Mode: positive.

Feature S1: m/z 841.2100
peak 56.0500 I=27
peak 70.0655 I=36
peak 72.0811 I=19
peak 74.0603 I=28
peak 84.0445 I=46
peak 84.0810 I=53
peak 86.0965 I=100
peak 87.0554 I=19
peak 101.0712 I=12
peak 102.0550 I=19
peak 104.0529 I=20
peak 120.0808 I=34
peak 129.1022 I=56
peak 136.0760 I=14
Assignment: Small ions: 136.0760 C8H10NO+, 129.1022 C6H13N2O+, 120.0808 C8H10N+, 102.0550 C4H8NO2+, 101.0712 C4H9N2O+, 87.0554 C3H7N2O+, 86.0965 C5H12N+, 84.0810 C5H10N+, 84.0445 C4H6NO+, 74.0603 C3H8NO+, 72.0811 C4H10N+, 70.0655 C4H8N+, 56.0500 C3H6N+. Commonly read as 120.0808 (phenylalanine immonium), 86.0965 (leucine or isoleucine immonium), 84.0810 (lysine or pipecolate immonium), though other structures fit. Observed at 299 s.

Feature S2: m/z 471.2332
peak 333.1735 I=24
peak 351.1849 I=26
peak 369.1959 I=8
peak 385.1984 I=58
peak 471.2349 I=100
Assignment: Best ion formula, uncertain: C25H36NaO7+. This scan alone may not settle the call. Observed at 300 s.

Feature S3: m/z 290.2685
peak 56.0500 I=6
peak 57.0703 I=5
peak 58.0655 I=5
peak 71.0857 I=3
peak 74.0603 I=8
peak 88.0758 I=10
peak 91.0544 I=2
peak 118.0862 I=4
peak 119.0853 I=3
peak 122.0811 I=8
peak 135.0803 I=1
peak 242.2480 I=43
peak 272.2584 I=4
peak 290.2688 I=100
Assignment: Ion C16H36NO3+, likely [M+H]+ of C16H35NO3; structure open. Likely class: Organonitrogen compounds. Observed at 300 s.
Peak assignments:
- 56.0500 = C3H6N+
- 57.0703 = C4H9+
- 58.0655 = C3H8N+
- 71.0857 = C5H11+
- 74.0603 = C3H8NO+
- 88.0758 = C4H10NO+
- 118.0862 = C5H12NO2+
- 119.0853 = C9H11+
- 122.0811 = C4H12NO3+
- 242.2480 = C15H32NO+ (loss of CH4O2)
- 272.2584 = C16H34NO2+ (loss of H2O)
- 290.2688 = C16H36NO3+ (precursor)
Chance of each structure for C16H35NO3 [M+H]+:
- N,N-bis(2-hydroxyethyl)dodecan-1-amine oxide, CCCCCCCCCCCC[N+]([O-])(CCO)CCO: 49%
- not listed: 51%

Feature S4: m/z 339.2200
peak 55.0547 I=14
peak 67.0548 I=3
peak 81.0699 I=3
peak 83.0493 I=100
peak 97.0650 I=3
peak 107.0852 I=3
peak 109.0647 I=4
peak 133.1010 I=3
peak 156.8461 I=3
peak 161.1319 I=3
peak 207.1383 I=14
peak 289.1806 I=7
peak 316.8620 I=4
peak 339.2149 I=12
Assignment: Small ions: 83.0493 C5H7O+, 55.0547 C4H7+. Ranked ion formulas (unconfirmed): C16H35O5S+, score 0.13. Observed at 302 s.

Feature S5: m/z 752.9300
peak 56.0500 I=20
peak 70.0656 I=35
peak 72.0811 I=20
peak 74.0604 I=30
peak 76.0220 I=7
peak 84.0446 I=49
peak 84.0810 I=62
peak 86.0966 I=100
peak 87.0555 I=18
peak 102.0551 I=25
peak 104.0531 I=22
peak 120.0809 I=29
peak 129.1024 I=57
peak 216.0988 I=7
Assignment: Small ions: 129.1024 C6H13N2O+, 120.0809 C8H10N+, 102.0551 C4H8NO2+, 87.0555 C3H7N2O+, 86.0966 C5H12N+, 84.0810 C5H10N+, 84.0446 C4H6NO+, 74.0604 C3H8NO+, 72.0811 C4H10N+, 70.0656 C4H8N+, 56.0500 C3H6N+. Commonly read as 120.0809 (phenylalanine immonium), 86.0966 (leucine or isoleucine immonium), 84.0810 (lysine or pipecolate immonium), though other structures fit. Observed at 303 s.

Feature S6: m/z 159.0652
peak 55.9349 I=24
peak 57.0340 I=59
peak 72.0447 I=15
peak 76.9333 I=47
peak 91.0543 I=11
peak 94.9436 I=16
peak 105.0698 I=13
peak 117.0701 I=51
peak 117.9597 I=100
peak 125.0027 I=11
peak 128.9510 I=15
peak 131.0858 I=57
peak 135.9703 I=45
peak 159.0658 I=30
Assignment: Best ion formula, uncertain: C7H11O4+. This scan alone may not settle the call. Observed at 303 s.

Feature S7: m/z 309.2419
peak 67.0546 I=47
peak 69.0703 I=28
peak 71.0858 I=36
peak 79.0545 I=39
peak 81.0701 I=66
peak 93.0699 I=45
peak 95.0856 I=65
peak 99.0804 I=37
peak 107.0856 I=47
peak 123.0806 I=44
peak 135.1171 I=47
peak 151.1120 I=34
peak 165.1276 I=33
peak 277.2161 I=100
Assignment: Likely the lipid FA 18:3;O methyl ester (C19H32O3, [M+H]+). Observed at 304 s.
Peak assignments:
- 67.0546 = C5H7+
- 69.0703 = C5H9+
- 71.0858 = C5H11+
- 79.0545 = C6H7+
- 81.0701 = C6H9+
- 93.0699 = C7H9+
- 95.0856 = C7H11+
- 99.0804 = C6H11O+
- 107.0856 = C8H11+
- 123.0806 = C8H11O+
- 135.1171 = C10H15+
- 151.1120 = C10H15O+
- 165.1276 = C11H17O+
- 277.2161 = C18H29O2+ (loss of CH4O)

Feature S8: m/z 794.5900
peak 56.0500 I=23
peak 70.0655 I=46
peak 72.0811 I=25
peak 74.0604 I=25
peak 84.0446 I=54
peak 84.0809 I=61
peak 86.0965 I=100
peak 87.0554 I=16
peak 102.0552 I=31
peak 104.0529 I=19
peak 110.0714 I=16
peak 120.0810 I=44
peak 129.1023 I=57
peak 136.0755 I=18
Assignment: Small ions: 136.0755 C8H10NO+, 129.1023 C6H13N2O+, 120.0810 C8H10N+, 110.0714 C5H8N3+, 102.0552 C4H8NO2+, 87.0554 C3H7N2O+, 86.0965 C5H12N+, 84.0809 C5H10N+, 84.0446 C4H6NO+, 74.0604 C3H8NO+, 72.0811 C4H10N+, 70.0655 C4H8N+, 56.0500 C3H6N+. Commonly read as 136.0755 (tyrosine immonium), 120.0810 (phenylalanine immonium), 110.0714 (histidine immonium), though other structures fit. Observed at 304 s.

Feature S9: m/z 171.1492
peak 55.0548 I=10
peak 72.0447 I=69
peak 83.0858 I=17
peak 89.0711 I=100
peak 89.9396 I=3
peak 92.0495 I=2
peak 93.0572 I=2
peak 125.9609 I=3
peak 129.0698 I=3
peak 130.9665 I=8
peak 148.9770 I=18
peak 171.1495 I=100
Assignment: Ion C9H19N2O+, likely [M+H]+ of C9H18N2O; structure open. Observed at 306 s.
Peak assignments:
- 55.0548 = C4H7+
- 72.0447 = C3H6NO+ (loss of C6H13N)
- 83.0858 = C6H11+ (loss of C3H8N2O)
- 89.0711 = C3H9N2O+ (loss of C6H10)
- 171.1495 = C9H19N2O+ (precursor)
Chance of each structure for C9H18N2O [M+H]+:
- 3-Cyclohexyl-1,1-dimethylurea, CN(C)C(=O)NC1CCCCC1: 28%
- not listed: 72%

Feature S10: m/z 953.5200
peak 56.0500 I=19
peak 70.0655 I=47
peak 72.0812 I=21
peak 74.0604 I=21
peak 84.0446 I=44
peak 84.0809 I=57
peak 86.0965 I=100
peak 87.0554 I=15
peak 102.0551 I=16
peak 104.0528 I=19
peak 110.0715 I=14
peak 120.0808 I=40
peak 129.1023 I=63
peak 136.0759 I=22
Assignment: Small ions: 136.0759 C8H10NO+, 129.1023 C6H13N2O+, 120.0808 C8H10N+, 110.0715 C5H8N3+, 102.0551 C4H8NO2+, 87.0554 C3H7N2O+, 86.0965 C5H12N+, 84.0809 C5H10N+, 84.0446 C4H6NO+, 74.0604 C3H8NO+, 72.0812 C4H10N+, 70.0655 C4H8N+, 56.0500 C3H6N+. Commonly read as 136.0759 (tyrosine immonium), 120.0808 (phenylalanine immonium), 86.0965 (leucine or isoleucine immonium), though other structures fit. Observed at 306 s.

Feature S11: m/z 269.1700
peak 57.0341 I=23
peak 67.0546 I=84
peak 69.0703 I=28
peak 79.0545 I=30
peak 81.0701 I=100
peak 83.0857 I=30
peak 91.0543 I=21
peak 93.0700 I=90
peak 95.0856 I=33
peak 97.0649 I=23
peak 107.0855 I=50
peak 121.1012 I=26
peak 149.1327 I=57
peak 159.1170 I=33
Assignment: Small ions: 149.1327 C11H17+, 121.1012 C9H13+, 107.0855 C8H11+, 97.0649 C6H9O+, 95.0856 C7H11+, 93.0700 C7H9+, 91.0543 C7H7+, 83.0857 C6H11+, 81.0701 C6H9+, 79.0545 C6H7+, 69.0703 C5H9+, 67.0546 C5H7+, 57.0341 C3H5O+. Commonly read as 91.0543 (benzyl or tropylium), though other structures fit. Ranked ion formulas (unconfirmed): C19H22F+, score 0.22. Observed at 307 s.

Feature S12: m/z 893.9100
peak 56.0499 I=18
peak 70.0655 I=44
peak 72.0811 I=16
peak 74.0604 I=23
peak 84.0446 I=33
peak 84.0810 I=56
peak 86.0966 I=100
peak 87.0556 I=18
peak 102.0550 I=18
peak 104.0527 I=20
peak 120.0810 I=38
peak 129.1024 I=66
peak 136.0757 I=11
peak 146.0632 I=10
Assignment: Small ions: 136.0757 C8H10NO+, 129.1024 C6H13N2O+, 120.0810 C8H10N+, 102.0550 C4H8NO2+, 87.0556 C3H7N2O+, 86.0966 C5H12N+, 84.0810 C5H10N+, 84.0446 C4H6NO+, 74.0604 C3H8NO+, 72.0811 C4H10N+, 70.0655 C4H8N+, 56.0499 C3H6N+. Commonly read as 120.0810 (phenylalanine immonium), 86.0966 (leucine or isoleucine immonium), 84.0810 (lysine or pipecolate immonium), though other structures fit. Observed at 311 s.

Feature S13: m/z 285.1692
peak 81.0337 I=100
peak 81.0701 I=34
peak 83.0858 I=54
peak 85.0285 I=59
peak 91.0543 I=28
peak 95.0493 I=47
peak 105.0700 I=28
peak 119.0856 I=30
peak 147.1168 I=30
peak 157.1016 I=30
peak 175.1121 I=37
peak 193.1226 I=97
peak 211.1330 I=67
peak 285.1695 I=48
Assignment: Ion C15H25O5+, likely [M+H]+ of C15H24O5; structure open. Likely class: Fatty Acyls. Observed at 313 s.
Peak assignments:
- 81.0337 = C5H5O+
- 81.0701 = C6H9+
- 83.0858 = C6H11+
- 85.0285 = C4H5O2+
- 91.0543 = C7H7+
- 95.0493 = C6H7O+
- 105.0700 = C8H9+
- 119.0856 = C9H11+
- 147.1168 = C11H15+
- 157.1016 = C12H13+
- 175.1121 = C12H15O+
- 193.1226 = C12H17O2+ (loss of C3H8O3)
- 211.1330 = C12H19O3+ (loss of C3H6O2)
- 285.1695 = C15H25O5+ (precursor)
Chance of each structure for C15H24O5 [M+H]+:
- O=C(CCCCCCCc1ccco1)OCC(O)CO (in silico): 11%
- CCC=CCC1C(=O)CCC1CC(=O)OCC(O)CO: 10%
- not listed: 79%

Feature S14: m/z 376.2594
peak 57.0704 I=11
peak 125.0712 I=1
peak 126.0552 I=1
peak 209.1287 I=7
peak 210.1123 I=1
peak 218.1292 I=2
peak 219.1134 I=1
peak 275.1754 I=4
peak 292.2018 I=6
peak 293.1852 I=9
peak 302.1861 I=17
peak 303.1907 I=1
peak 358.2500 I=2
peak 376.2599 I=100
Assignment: [M+H]+ of C21H33N3O3, probably CC(C)(C)C(=O)Nc1cc(NC(=O)C(C)(C)C)cc(NC(=O)C(C)(C)C)c1. Likely class: Benzene and substituted derivatives. Observed at 314 s.
Peak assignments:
- 57.0704 = C4H9+ (*C(C)(C)C)
- 125.0712 = C6H9N2O+
- 126.0552 = C6H8NO2+
- 209.1287 = C11H17N2O2+
- 210.1123 = C11H16NO3+
- 218.1292 = C12H16N3O+
- 219.1134 = C12H15N2O2+
- 275.1754 = C16H23N2O2+ (*c1cc(NC(=O)C(C)(C)C)cc(NC(=O)C(C)(C)C)c1)
- 292.2018 = C16H26N3O2+ (*Nc1cc(NC(=O)C(C)(C)C)cc(NC(=O)C(C)(C)C)c1)
- 302.1861 = C17H24N3O2+ (loss of C4H10O)
- 358.2500 = C21H32N3O2+ (loss of H2O)
- 376.2599 = C21H34N3O3+ (precursor)
Chance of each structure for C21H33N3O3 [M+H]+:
- CC(C)(C)C(=O)Nc1cc(NC(=O)C(C)(C)C)cc(NC(=O)C(C)(C)C)c1: 75%
- not listed: 25%

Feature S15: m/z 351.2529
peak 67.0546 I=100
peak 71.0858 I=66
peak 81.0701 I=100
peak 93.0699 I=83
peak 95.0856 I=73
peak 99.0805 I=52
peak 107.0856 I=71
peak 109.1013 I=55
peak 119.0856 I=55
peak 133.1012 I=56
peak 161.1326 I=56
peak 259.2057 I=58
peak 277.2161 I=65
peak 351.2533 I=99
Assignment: A weak lead: MG 18:3;O, C21H36O5, [M+H-H2O]+. Observed at 317 s.
Peak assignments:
- 67.0546 = C5H7+
- 71.0858 = C5H11+
- 81.0701 = C6H9+
- 93.0699 = C7H9+
- 95.0856 = C7H11+
- 99.0805 = C6H11O+
- 107.0856 = C8H11+
- 109.1013 = C8H13+
- 119.0856 = C9H11+
- 133.1012 = C10H13+
- 161.1326 = C12H17+
- 259.2057 = C18H27O+ (loss of C3H8O3)
- 277.2161 = C18H29O2+ (loss of C3H6O2)
- 351.2533 = C21H35O4+ (precursor)

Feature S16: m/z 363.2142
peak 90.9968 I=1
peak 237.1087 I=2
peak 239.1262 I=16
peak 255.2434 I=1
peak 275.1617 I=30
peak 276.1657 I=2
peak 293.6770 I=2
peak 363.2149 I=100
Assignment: Ion C19H32NaO5+, likely [M+Na]+ of C19H32O5; structure open. Observed at 318 s.
Peak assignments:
- 239.1262 = C11H20NaO4+
- 275.1617 = C15H24NaO3+ (loss of C4H8O2)
- 363.2149 = C19H32NaO5+ (precursor)
Chance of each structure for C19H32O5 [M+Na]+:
- CCCC(=O)OCC1(CO)CC(=CCC(C(C)C)C(C)C)C(=O)O1: 24%
- not listed: 76%

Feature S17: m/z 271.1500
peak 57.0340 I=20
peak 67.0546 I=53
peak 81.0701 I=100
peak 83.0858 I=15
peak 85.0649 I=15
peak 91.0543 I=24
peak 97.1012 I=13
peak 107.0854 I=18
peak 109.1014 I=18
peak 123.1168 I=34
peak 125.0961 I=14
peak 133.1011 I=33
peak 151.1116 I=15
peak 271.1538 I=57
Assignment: Small ions: 133.1011 C10H13+, 109.1014 C8H13+, 107.0854 C8H11+, 97.1012 C7H13+, 91.0543 C7H7+, 85.0649 C5H9O+, 83.0858 C6H11+, 81.0701 C6H9+, 67.0546 C5H7+, 57.0340 C3H5O+. Commonly read as 91.0543 (benzyl or tropylium), though other structures fit. Ranked ion formulas (unconfirmed): C9H23N2O7+, score 0.19. Observed at 321 s.

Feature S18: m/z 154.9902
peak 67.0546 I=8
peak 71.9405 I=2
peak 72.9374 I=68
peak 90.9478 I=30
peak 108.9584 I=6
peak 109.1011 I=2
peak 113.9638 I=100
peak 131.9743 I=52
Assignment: Likely inorganic or metal-containing ion. Observed at 325 s.

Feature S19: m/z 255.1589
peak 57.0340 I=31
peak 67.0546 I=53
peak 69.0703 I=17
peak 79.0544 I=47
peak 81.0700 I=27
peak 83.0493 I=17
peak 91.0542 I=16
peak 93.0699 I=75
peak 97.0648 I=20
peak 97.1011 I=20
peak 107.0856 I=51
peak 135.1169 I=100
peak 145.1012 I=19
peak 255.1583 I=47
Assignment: Ion C14H23O4+, likely [M+H]+ of C14H22O4; structure open. Observed at 325 s.
Peak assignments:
- 57.0340 = C3H5O+
- 67.0546 = C5H7+
- 69.0703 = C5H9+
- 79.0544 = C6H7+
- 81.0700 = C6H9+
- 83.0493 = C5H7O+
- 91.0542 = C7H7+
- 93.0699 = C7H9+
- 97.0648 = C6H9O+
- 97.1011 = C7H13+
- 107.0856 = C8H11+
- 135.1169 = C10H15+
- 145.1012 = C11H13+
- 255.1583 = C14H23O4+ (precursor)

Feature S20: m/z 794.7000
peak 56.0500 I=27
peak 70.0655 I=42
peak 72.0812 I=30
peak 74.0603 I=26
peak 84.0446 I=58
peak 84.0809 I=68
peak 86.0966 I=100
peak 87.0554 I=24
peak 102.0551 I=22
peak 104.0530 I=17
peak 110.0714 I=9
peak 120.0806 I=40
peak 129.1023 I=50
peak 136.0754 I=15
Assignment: Small ions: 136.0754 C8H10NO+, 129.1023 C6H13N2O+, 120.0806 C8H10N+, 110.0714 C5H8N3+, 102.0551 C4H8NO2+, 87.0554 C3H7N2O+, 86.0966 C5H12N+, 84.0809 C5H10N+, 84.0446 C4H6NO+, 74.0603 C3H8NO+, 72.0812 C4H10N+, 70.0655 C4H8N+, 56.0500 C3H6N+. Commonly read as 120.0806 (phenylalanine immonium), 86.0966 (leucine or isoleucine immonium), 84.0809 (lysine or pipecolate immonium), though other structures fit. Observed at 328 s.

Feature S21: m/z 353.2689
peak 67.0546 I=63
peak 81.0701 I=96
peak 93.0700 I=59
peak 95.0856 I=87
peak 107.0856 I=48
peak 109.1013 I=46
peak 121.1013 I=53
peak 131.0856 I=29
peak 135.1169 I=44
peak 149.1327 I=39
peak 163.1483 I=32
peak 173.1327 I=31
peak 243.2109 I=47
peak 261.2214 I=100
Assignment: A weak lead: MG 18:3, C21H36O4, [M+H]+. Observed at 331 s.
Peak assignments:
- 67.0546 = C5H7+
- 81.0701 = C6H9+
- 93.0700 = C7H9+
- 95.0856 = C7H11+
- 107.0856 = C8H11+
- 109.1013 = C8H13+
- 121.1013 = C9H13+
- 131.0856 = C10H11+
- 135.1169 = C10H15+
- 149.1327 = C11H17+
- 163.1483 = C12H19+
- 173.1327 = C13H17+
- 243.2109 = C18H27+
- 261.2214 = C18H29O+ (loss of C3H8O3)

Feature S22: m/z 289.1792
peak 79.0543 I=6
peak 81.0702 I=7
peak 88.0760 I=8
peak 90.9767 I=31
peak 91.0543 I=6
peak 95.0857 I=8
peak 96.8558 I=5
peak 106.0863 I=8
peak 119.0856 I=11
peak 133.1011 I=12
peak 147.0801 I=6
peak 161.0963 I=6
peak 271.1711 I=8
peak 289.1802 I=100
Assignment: Best ion formula, uncertain: C18H25O3+. Observed at 331 s.
Peak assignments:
- 79.0543 = C6H7+
- 81.0702 = C6H9+
- 91.0543 = C7H7+
- 95.0857 = C7H11+
- 119.0856 = C9H11+
- 133.1011 = C10H13+
- 147.0801 = C10H11O+
- 161.0963 = C11H13O+
- 289.1802 = C18H25O3+ (precursor)
Chance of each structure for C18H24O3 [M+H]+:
- 10beta-hydroxyestr-4-ene-3,17-dione, CC12CCC3C(CCC4=CC(=O)CCC43O)C1CCC2=O: 10%
- CC12CCC3C(CCC4=CC(=O)CC43C)C1CCC(=O)O2: 7%
- O=C1C=C2CCC3C(CCC45COC4CCC35)C2(O)CC1: 5%
- not listed: 78%

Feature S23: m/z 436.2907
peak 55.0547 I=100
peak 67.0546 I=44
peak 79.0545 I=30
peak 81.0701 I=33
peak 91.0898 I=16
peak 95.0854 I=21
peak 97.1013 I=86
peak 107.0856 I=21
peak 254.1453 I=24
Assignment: Ranked ion formulas (unconfirmed): C21H42NO8+, score 0.84. Top candidate: [M+NH4]+ of C21H38O8. Assuming C21H42NO8+: assigned ions: 107.0856 C8H11+, 97.1013 C7H13+, 95.0854 C7H11+, 81.0701 C6H9+, 79.0545 C6H7+, 67.0546 C5H7+, 55.0547 C4H7+. Observed at 332 s.

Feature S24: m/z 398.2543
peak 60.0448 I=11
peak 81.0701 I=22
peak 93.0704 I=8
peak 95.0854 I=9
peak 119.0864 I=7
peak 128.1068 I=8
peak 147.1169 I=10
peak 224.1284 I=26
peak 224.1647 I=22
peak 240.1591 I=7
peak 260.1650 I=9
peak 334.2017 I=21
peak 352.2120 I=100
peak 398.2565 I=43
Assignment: Losses from the precursor: C2H6O to 352.2120. Ranked ion formulas (unconfirmed): C21H36NO6+, score 0.57. Assuming C21H36NO6+: fragments: 352.2120 C19H30NO5+, 334.2017 C19H28NO4+, 240.1591 C13H22NO3+, 224.1647 C13H22NO2+, 224.1284 C12H18NO3+, 147.1169 C11H15+, 119.0864 C9H11+, 95.0854 C7H11+, 93.0704 C7H9+, 81.0701 C6H9+. Observed at 334 s.

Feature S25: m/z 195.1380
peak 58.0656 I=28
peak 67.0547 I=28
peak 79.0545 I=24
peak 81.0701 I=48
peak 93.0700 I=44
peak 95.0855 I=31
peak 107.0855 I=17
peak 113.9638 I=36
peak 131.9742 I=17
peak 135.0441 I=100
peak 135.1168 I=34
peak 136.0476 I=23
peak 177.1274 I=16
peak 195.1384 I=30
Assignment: The ion is C12H19O2+. Observed at 334 s.
Peak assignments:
- 67.0547 = C5H7+
- 79.0545 = C6H7+
- 81.0701 = C6H9+
- 93.0700 = C7H9+
- 95.0855 = C7H11+
- 107.0855 = C8H11+ (loss of C4H8O2)
- 135.1168 = C10H15+ (loss of C2H4O2)
- 177.1274 = C12H17O+ (loss of H2O)
- 195.1384 = C12H19O2+ (precursor)

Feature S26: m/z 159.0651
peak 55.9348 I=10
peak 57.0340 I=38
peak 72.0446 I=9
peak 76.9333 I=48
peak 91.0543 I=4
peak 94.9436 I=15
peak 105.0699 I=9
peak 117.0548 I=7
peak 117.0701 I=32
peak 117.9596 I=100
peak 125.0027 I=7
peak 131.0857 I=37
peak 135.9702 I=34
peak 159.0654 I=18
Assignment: Best ion formula, uncertain: C7H11O4+. This scan alone may not settle the call. Some main peaks are unassigned, so the spectrum may be mixed. Observed at 334 s.

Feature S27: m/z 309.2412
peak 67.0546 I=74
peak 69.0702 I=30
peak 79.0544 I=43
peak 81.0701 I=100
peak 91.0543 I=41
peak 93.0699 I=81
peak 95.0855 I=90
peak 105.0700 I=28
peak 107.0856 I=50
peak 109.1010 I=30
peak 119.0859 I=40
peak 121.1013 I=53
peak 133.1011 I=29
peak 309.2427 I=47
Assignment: A weak lead: MG 16:2, C19H34O4, [M+H-H2O]+. Observed at 335 s.
Peak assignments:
- 67.0546 = C5H7+
- 69.0702 = C5H9+
- 79.0544 = C6H7+
- 81.0701 = C6H9+
- 91.0543 = C7H7+
- 93.0699 = C7H9+
- 95.0855 = C7H11+
- 105.0700 = C8H9+
- 107.0856 = C8H11+
- 109.1010 = C8H13+
- 119.0859 = C9H11+
- 121.1013 = C9H13+
- 133.1011 = C10H13+
- 309.2427 = C19H33O3+ (precursor)

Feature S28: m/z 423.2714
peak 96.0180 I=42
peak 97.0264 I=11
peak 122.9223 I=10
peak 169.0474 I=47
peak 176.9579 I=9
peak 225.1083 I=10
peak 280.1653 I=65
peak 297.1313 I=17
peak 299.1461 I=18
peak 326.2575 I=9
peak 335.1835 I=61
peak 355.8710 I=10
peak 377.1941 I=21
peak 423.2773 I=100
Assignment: Ranked ion formulas (unconfirmed): C22H38F3O4+, score 0.20; C22H40NaO6+, score 0.09. Observed at 336 s.

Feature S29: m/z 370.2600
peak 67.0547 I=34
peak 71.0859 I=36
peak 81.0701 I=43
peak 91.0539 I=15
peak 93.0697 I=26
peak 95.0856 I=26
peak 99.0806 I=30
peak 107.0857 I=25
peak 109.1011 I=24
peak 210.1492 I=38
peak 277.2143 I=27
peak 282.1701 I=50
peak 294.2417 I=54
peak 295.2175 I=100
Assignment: Small ions: 109.1011 C8H13+, 107.0857 C8H11+, 99.0806 C6H11O+, 95.0856 C7H11+, 93.0697 C7H9+, 91.0539 C7H7+, 81.0701 C6H9+, 71.0859 C5H11+, 67.0547 C5H7+. Observed at 337 s.

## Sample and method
Source: Mus musculus
Mass spectrometer: Q Exactive
Sample metadata: material: gallbladder; extract: methanol-water (1:1); method: reverse phase C18, positive ESI, Q Exactive
Dataset: ABX 3D Mouse Plates 1-16
Repository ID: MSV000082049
